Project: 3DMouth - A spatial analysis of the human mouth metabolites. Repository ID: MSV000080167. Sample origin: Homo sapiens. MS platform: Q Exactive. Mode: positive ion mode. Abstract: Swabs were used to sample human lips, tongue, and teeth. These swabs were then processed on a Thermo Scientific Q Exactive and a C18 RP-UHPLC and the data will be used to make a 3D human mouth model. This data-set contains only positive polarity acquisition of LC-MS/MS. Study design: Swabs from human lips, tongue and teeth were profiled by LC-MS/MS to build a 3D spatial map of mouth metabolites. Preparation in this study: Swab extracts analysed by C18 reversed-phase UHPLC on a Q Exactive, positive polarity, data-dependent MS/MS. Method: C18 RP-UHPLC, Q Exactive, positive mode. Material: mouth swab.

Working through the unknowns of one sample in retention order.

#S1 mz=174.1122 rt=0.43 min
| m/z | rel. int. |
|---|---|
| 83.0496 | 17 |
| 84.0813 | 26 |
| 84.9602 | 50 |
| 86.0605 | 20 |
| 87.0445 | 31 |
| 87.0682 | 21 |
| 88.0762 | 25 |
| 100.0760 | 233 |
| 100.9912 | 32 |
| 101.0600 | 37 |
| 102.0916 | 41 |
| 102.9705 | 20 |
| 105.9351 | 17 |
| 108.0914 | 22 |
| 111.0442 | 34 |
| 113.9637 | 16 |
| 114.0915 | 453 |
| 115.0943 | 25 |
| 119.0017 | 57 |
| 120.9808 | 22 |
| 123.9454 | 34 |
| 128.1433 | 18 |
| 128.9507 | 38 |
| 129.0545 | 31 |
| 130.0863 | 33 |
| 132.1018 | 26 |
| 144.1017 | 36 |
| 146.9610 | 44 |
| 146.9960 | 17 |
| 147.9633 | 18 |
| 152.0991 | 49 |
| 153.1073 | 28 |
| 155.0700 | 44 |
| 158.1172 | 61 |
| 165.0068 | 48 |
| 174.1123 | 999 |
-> Likely formula C8H15NO3 ([M+H]+, ion C8H16NO3+).
Assigned peaks: m/z 174.1123 C8H16NO3+ precursor | m/z 144.1017 C7H14NO2+ (loss of CH2O) | m/z 132.1018 C6H14NO2+ (loss of C2H2O) | m/z 130.0863 C6H12NO2+ (loss of C2H4O) | m/z 129.0545 C6H9O3+ (loss of C2H7N) | m/z 114.0915 C6H12NO+ (loss of C2H4O2) | m/z 111.0442 C6H7O2+ (loss of C2H9NO) | m/z 102.0916 C5H12NO+ (loss of C3H4O2) | m/z 101.0600 C5H9O2+ (loss of C3H7NO) | m/z 100.0760 C5H10NO+ (loss of C3H6O2) | m/z 88.0762 C4H10NO+ (loss of C4H6O2) | m/z 87.0445 C4H7O2+ (loss of C4H9NO) | m/z 86.0605 C4H8NO+ (loss of C4H8O2) | m/z 84.0813 C5H10N+ (loss of C3H6O3)

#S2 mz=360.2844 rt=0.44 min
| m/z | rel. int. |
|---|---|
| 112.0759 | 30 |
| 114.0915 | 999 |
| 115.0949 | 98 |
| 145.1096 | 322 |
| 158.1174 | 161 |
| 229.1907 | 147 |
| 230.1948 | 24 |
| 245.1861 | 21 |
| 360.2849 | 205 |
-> Ion formula probably C18H38N3O4+.
Assigned peaks: m/z 360.2849 C18H38N3O4+ precursor | m/z 229.1907 C12H25N2O2+ (loss of C6H13NO2) | m/z 158.1174 C8H16NO2+ | m/z 114.0915 C6H12NO+

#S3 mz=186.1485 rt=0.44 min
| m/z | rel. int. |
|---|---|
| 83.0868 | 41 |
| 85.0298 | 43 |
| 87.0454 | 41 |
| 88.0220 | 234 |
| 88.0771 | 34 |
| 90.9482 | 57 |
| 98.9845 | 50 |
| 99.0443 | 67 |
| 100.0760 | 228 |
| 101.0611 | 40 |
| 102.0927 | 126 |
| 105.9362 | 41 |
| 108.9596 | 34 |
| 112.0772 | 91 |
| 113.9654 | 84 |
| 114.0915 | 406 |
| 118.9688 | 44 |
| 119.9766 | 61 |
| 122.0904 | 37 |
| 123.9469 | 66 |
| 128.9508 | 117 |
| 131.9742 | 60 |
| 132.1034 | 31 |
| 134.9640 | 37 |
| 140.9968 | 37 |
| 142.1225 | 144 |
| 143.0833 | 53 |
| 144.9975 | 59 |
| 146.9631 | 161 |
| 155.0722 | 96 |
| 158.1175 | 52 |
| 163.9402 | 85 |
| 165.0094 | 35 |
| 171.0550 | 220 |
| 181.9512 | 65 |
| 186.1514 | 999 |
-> Likely formula C10H19NO2 ([M+H]+, ion C10H20NO2+).

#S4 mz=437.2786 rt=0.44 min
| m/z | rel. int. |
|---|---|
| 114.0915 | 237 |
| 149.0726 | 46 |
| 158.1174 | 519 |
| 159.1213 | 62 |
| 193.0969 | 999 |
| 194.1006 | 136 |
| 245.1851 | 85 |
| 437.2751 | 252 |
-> Ion formula probably C22H37N4O5+.
Assigned peaks: m/z 437.2751 C22H37N4O5+ precursor | m/z 245.1851 C12H25N2O3+ (loss of C10H12N2O2) | m/z 193.0969 C10H13N2O2+ | m/z 158.1174 C8H16NO2+ | m/z 149.0726 C8H9N2O+ | m/z 114.0915 C6H12NO+

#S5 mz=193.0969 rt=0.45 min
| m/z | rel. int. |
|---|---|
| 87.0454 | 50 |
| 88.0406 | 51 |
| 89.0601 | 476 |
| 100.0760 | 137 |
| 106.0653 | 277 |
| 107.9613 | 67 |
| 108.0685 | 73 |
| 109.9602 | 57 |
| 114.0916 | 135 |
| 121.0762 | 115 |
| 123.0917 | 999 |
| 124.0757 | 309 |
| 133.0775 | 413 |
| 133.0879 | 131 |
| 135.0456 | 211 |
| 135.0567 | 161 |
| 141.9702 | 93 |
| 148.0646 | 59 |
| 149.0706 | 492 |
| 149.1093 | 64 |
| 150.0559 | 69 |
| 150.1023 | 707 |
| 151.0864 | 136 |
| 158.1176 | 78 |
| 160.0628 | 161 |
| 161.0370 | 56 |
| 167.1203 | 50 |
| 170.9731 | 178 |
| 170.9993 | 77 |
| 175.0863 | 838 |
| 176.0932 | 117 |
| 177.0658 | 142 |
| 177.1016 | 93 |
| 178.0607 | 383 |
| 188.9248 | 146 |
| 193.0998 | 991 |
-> Likely formula C10H12N2O2 ([M+H]+, ion C10H13N2O2+).
Assigned peaks: m/z 193.0998 C10H13N2O2+ precursor | m/z 177.0658 C9H9N2O2+ (loss of CH4) | m/z 175.0863 C10H11N2O+ (loss of H2O) | m/z 151.0864 C8H11N2O+ (loss of C2H2O) | m/z 150.0559 C8H8NO2+ (loss of C2H5N) | m/z 149.1093 C9H13N2+ (loss of CO2) | m/z 149.0706 C8H9N2O+ (loss of C2H4O) | m/z 135.0567 C7H7N2O+ (loss of C3H6O) | m/z 135.0456 C8H7O2+ (loss of C2H6N2) | m/z 133.0775 C8H9N2+ (loss of C2H4O2) | m/z 124.0757 C7H10NO+ (loss of C3H3NO) | m/z 123.0917 C7H11N2+ (loss of C3H2O2) | m/z 121.0762 C7H9N2+ (loss of C3H4O2) | m/z 106.0653 C7H8N+ (loss of C3H5NO2) | m/z 100.0760 C5H10NO+ (loss of C5H3NO) | m/z 88.0406 C3H6NO2+ (loss of C7H7N) | m/z 87.0454 C4H7O2+ (loss of C6H6N2)

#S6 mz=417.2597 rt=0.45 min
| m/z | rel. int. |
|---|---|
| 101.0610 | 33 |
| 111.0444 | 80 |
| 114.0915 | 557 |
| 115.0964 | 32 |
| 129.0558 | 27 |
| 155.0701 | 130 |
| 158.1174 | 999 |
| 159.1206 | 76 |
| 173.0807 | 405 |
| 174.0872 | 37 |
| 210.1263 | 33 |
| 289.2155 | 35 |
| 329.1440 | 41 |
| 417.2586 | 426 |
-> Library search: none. Candidate ion formulas, none certain: C20H37N2O7+ (score 0.21, explains 85%).

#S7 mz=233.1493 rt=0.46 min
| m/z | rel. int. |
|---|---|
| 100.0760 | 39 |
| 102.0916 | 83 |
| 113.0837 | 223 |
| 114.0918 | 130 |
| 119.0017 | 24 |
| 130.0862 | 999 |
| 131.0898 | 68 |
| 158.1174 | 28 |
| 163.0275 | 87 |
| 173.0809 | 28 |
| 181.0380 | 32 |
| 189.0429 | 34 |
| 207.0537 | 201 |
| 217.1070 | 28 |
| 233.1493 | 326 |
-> Likely formula C10H20N2O4 ([M+H]+, ion C10H21N2O4+).
Assigned peaks: m/z 233.1493 C10H21N2O4+ precursor | m/z 130.0862 C6H12NO2+ (loss of C4H9NO2) | m/z 114.0918 C6H12NO+ (loss of C4H9NO3) | m/z 102.0916 C5H12NO+ (loss of C5H9NO3)
Chance of each structure for C10H20N2O4 [M+H]+: [O-][N+]1(CC[N+]2([O-])CCOCC2)CCOCC1 (in silico), p=12% | not listed, p=88%

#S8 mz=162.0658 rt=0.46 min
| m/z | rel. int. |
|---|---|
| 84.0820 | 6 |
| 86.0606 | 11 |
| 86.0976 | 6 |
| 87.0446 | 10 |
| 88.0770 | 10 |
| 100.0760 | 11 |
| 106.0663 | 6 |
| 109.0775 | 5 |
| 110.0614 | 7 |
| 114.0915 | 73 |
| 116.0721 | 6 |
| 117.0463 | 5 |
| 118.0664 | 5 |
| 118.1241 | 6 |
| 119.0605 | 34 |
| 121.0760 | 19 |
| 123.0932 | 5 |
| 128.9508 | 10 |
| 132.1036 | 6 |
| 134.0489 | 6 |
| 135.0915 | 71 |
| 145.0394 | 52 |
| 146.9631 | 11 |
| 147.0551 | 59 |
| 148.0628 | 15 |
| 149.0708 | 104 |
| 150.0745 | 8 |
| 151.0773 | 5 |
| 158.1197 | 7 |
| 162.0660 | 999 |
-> Ion formula probably C8H8N3O+.

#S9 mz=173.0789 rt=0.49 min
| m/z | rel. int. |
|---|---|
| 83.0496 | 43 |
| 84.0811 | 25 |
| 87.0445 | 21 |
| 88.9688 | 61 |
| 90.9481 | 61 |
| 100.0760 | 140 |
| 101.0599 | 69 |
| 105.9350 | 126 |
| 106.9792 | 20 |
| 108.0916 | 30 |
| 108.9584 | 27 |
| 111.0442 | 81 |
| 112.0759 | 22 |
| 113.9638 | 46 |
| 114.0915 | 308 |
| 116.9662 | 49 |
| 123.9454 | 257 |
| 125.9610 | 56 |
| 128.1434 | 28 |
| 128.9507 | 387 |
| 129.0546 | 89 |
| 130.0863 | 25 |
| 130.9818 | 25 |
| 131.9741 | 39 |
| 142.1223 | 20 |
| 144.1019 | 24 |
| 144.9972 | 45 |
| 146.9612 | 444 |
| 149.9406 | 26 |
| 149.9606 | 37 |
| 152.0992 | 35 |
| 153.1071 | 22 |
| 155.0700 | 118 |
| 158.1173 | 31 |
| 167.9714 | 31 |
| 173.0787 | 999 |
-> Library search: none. No confident formula.

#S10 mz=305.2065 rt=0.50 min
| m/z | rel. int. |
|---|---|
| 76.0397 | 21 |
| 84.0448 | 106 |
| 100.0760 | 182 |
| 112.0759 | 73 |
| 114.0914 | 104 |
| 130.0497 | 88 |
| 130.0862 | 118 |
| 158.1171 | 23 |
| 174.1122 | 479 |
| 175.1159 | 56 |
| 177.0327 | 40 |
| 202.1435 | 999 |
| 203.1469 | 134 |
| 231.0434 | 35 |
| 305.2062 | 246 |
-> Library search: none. Candidate ion formulas, none certain: C14H29N2O5+ (score 0.22, explains 76%).

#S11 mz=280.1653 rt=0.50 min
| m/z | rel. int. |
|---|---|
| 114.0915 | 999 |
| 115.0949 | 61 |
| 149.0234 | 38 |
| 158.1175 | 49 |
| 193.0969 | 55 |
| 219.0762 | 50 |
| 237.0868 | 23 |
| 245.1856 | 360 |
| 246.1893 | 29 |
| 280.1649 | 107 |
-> Likely formula C14H21N3O3 ([M+H]+, ion C14H22N3O3+).
Assigned peaks: m/z 280.1649 C14H22N3O3+ precursor | m/z 193.0969 C10H13N2O2+ (loss of C4H9NO) | m/z 158.1175 C8H16NO2+ (loss of C6H6N2O) | m/z 114.0915 C6H12NO+ (loss of C8H10N2O2)

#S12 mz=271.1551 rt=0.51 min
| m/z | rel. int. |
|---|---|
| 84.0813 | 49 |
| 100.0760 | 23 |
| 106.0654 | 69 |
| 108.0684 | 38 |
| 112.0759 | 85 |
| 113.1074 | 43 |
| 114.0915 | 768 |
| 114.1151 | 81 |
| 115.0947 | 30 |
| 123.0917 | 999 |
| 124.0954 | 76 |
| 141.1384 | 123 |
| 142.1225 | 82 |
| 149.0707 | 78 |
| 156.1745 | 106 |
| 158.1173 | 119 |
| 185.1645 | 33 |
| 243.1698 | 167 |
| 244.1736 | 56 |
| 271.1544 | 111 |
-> Likely formula C15H18N4O ([M+H]+, ion C15H19N4O+).
Assigned peaks: m/z 271.1544 C15H19N4O+ precursor | m/z 149.0707 C8H9N2O+ (loss of C7H10N2) | m/z 123.0917 C7H11N2+ (loss of C8H8N2O) | m/z 114.0915 C6H12NO+ (loss of C9H7N3) | m/z 113.1074 C6H13N2+ (loss of C9H6N2O) | m/z 112.0759 C6H10NO+ (loss of C9H9N3) | m/z 106.0654 C7H8N+ (loss of C8H11N3O) | m/z 84.0813 C5H10N+ (loss of C10H9N3O)
Chance of each structure for C15H18N4O [M+H]+: 1,3-bis(5-amino-2-methylphenyl)urea, Cc1ccc(N)cc1NC(=O)Nc1cc(N)ccc1C, p=36% | 1,3-bis(3-amino-4-methylphenyl)urea, Cc1ccc(NC(=O)Nc2ccc(C)c(N)c2)cc1N, p=9% | 1,3-bis(3-amino-2-methylphenyl)urea, Cc1c(N)cccc1NC(=O)Nc1cccc(N)c1C, p=4% | not listed, p=51%

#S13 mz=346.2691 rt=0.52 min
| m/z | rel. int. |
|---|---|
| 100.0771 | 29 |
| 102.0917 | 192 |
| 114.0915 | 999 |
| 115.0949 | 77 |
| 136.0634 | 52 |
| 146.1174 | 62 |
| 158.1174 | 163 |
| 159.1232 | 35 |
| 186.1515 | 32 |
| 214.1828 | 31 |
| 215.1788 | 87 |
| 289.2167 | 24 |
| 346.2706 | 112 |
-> Ion formula probably C22H36NO2+.
Assigned peaks: m/z 215.1788 C16H23+ (loss of C6H13NO2) | m/z 158.1174 C8H16NO2+ (loss of C14H20) | m/z 146.1174 C7H16NO2+ | m/z 114.0915 C6H12NO+ | m/z 102.0917 C5H12NO+

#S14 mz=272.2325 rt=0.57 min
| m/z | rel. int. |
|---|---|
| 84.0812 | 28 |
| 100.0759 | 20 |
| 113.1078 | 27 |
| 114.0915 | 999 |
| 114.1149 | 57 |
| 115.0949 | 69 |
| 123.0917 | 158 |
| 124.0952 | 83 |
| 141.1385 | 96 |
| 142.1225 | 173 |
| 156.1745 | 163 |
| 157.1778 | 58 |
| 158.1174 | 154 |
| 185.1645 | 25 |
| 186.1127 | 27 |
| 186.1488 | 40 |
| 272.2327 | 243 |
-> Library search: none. Candidate ion formulas, none certain: C14H30N3O2+ (score 0.11, explains 80%). Low-mass fragments fit 156.1745 C10H22N+, 141.1385 C8H17N2+.

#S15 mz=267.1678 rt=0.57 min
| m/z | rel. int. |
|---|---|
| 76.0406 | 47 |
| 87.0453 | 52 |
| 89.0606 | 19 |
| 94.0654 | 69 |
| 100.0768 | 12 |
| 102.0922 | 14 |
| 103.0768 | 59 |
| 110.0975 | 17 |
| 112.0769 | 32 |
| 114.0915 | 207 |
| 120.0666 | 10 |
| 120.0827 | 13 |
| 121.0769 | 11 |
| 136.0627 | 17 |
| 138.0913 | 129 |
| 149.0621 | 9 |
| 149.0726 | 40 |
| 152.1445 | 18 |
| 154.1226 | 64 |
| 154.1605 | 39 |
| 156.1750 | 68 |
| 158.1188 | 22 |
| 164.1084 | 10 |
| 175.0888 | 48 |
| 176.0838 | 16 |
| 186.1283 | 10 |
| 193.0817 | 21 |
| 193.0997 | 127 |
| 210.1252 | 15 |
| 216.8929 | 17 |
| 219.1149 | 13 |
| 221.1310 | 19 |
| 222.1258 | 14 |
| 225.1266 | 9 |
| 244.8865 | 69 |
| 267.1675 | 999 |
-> Ion formula probably C12H24N2NaO3+.
Assigned peaks: m/z 267.1675 C12H24N2NaO3+ precursor | m/z 164.1084 C10H14NO+ (loss of C2H10NNaO2) | m/z 158.1188 C8H16NO2+ (loss of C4H8NNaO) | m/z 156.1750 C10H22N+ (loss of C2H2NNaO3) | m/z 154.1605 C10H20N+ (loss of C2H4NNaO3) | m/z 154.1226 C9H16NO+ (loss of C3H8NNaO2) | m/z 152.1445 C10H18N+ (loss of C2H6NNaO3) | m/z 138.0913 C8H12NO+ (loss of C4H12NNaO2) | m/z 121.0769 C7H9N2+ (loss of C5H15NaO3) | m/z 120.0827 C8H10N+ (loss of C4H14NNaO3) | m/z 120.0666 C4H10NO3+ (loss of C8H14NNa) | m/z 114.0915 C6H12NO+ (loss of C6H12NNaO2) | m/z 112.0769 C6H10NO+ (loss of C6H14NNaO2) | m/z 110.0975 C7H12N+ (loss of C5H12NNaO3) | m/z 103.0768 C5H11O2+ (loss of C7H13N2NaO) | m/z 102.0922 C5H12NO+ (loss of C7H12NNaO2) | m/z 100.0768 C5H10NO+ (loss of C7H14NNaO2) | m/z 94.0654 C6H8N+ (loss of C6H16NNaO3) | m/z 87.0453 C4H7O2+ (loss of C8H17N2NaO) | m/z 76.0406 C2H6NO2+ (loss of C10H18NNaO)

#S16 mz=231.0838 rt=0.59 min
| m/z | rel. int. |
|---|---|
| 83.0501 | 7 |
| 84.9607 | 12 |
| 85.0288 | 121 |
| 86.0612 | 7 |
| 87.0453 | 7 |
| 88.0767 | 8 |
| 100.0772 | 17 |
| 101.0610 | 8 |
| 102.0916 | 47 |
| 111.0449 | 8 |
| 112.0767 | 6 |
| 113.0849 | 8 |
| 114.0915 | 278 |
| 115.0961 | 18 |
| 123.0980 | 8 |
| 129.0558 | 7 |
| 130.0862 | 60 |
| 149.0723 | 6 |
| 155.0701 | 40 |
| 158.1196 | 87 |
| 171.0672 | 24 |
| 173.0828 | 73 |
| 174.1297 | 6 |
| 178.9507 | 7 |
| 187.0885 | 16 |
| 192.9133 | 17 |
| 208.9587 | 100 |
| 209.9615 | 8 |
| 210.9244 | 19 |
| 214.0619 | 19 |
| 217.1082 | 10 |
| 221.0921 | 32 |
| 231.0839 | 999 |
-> Likely formula C9H12N4O2 ([M+Na]+, ion C9H12N4NaO2+). A better scan would help confirm this.
Assigned peaks: m/z 231.0839 C9H12N4NaO2+ precursor | m/z 173.0828 C9H9N4+ (loss of H3NaO2) | m/z 171.0672 C9H7N4+ (loss of H5NaO2) | m/z 114.0915 C6H12NO+ (loss of C3N3NaO) | m/z 100.0772 C5H10NO+ (loss of C4H2N3NaO) | m/z 85.0288 C4H5O2+ (loss of C5H7N4Na)
